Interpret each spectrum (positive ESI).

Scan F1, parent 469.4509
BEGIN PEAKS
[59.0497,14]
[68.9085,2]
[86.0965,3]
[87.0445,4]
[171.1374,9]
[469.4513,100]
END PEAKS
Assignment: Low-mass fragments fit 87.0445 C4H7O2+, 86.0965 C5H12N+, 59.0497 C3H7O+. No confident formula. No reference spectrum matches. It comes off at 2.3 min.

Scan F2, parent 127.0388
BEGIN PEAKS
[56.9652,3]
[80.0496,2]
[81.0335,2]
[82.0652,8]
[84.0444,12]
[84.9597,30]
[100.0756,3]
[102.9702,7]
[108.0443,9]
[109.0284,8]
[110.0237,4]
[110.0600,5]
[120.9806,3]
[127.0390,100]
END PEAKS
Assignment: Ion formula C6H7O3+; adduct and structure open. It comes off at 2.3 min.

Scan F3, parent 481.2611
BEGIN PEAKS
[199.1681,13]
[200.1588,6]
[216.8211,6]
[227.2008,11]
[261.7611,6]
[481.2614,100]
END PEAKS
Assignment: Ion formula C20H42NaO11+; adduct and structure open. Another ion of the same compound would help confirm this. It comes off at 2.3 min.

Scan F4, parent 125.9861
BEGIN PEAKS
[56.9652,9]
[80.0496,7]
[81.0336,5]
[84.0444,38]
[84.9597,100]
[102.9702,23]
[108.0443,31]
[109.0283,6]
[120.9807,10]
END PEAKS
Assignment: Probably not a sample metabolite as such: calcium adduct ion, CaC3H4NO2+. It comes off at 2.3 min.

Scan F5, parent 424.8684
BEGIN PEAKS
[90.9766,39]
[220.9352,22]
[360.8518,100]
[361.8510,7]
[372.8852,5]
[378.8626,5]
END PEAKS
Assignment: Reads as inorganic or metal-containing ion. It comes off at 2.3 min.

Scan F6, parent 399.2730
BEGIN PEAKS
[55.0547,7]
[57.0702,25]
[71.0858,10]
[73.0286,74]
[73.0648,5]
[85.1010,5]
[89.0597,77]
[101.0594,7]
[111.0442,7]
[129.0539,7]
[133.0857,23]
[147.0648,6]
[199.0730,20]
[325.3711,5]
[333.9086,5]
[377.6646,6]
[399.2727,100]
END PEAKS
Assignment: Best ion formula, uncertain: C22H39O6+. A better scan would help confirm this. It comes off at 2.3 min.
Peak assignments: 55.0547 C4H7+ | 57.0702 C4H9+ | 71.0858 C5H11+ | 73.0286 C3H5O2+ | 73.0648 C4H9O+ | 85.1010 C6H13+ | 101.0594 C5H9O2+ | 111.0442 C6H7O2+ | 129.0539 C6H9O3+ | 147.0648 C6H11O4+ | 399.2727 precursor

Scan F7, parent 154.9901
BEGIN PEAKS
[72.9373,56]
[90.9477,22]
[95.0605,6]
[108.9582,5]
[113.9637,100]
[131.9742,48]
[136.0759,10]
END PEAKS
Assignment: Reads as inorganic or metal-containing ion. It comes off at 2.4 min.

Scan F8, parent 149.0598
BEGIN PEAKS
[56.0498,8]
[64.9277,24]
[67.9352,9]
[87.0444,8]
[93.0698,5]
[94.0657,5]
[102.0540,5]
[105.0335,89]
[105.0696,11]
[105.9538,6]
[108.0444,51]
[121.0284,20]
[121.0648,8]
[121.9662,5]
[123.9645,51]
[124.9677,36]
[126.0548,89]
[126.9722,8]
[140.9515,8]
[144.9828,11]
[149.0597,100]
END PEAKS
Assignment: Best ion formula, uncertain: C9H9O2+. Possibly formed in the source. It comes off at 2.4 min.

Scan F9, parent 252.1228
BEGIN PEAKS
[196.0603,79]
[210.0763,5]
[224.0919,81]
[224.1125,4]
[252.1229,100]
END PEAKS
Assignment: Likely CCOC(=O)c1cc(C(=O)OCC)c(C)nc1C (C13H17NO4, [M+H]+). Likely class: Pyridines and derivatives. It comes off at 2.4 min.
Peak assignments: 196.0603 C9H10NO4+ loss of C4H8 | 210.0763 C10H12NO4+ loss of C3H6 | 224.0919 C11H14NO4+ loss of C2H4 | 252.1229 precursor
Candidates for C13H17NO4 [M+H]+, with the chance of each: CCOC(=O)c1cc(C(=O)OCC)c(C)nc1C: 0.73 | diethyl 2-ethylpyridine-3,5-dicarboxylate, CCOC(=O)c1cnc(CC)c(C(=O)OCC)c1: 0.08 | not listed: 0.19

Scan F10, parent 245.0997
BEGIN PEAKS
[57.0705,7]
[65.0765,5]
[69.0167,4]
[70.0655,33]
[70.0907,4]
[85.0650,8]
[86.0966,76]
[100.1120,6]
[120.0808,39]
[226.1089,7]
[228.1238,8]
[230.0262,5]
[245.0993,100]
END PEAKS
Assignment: Low-mass fragments fit 120.0808 C8H10N+, 86.0966 C5H12N+, 85.0650 C5H9O+, 70.0655 C4H8N+, 57.0705 C4H9+. No confident formula. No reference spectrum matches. It comes off at 2.4 min.

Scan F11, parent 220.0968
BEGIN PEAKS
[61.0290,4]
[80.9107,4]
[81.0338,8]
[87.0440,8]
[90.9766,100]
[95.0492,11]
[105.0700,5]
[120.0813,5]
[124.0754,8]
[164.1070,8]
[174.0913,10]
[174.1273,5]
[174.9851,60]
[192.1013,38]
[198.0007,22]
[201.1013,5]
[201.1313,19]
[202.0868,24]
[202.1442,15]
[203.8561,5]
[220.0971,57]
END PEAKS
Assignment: Best ion formula, uncertain: C12H14NO3+. Another ion of the same compound would help confirm this. Much of the strong signal is not assigned to this ion. It comes off at 2.4 min.

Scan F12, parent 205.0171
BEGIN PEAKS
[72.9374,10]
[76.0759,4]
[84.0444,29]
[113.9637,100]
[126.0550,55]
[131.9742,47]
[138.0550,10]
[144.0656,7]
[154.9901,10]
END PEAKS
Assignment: Reads as inorganic or metal-containing ion. A better scan would help confirm this. It comes off at 2.4 min.

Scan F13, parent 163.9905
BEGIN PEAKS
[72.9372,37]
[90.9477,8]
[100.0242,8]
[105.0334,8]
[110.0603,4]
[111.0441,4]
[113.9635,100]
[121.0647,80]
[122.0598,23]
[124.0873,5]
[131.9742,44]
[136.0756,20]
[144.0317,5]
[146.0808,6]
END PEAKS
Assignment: Reads as inorganic or metal-containing ion. It comes off at 2.4 min.

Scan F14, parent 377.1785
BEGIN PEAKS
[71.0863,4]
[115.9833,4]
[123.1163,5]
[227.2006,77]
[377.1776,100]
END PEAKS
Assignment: Likely formula C15H30O9 ([M+Na]+, ion C15H30NaO9+). A better scan would help confirm this. It comes off at 2.4 min.
Peak assignments: 71.0863 C5H11+ | 123.1163 C9H15+ | 377.1776 precursor
Candidates for C15H30O9 [M+Na]+, with the chance of each: O=C(O)CCOCCOCCOCCOCCOCCOCCO: 0.11 | not listed: 0.89

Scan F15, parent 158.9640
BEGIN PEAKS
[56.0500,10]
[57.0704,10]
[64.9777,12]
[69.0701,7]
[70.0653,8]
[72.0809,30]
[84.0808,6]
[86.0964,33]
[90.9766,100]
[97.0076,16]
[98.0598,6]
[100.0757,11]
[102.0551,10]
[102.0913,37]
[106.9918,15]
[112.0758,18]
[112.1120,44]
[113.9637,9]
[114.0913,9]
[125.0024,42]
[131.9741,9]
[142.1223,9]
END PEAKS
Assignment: No confident formula. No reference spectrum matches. It comes off at 2.5 min.

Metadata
Instrument: Q Exactive
Study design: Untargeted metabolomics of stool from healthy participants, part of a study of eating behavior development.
Method: C18 RP-UHPLC, Q Exactive, positive mode
Run type: blank
Title: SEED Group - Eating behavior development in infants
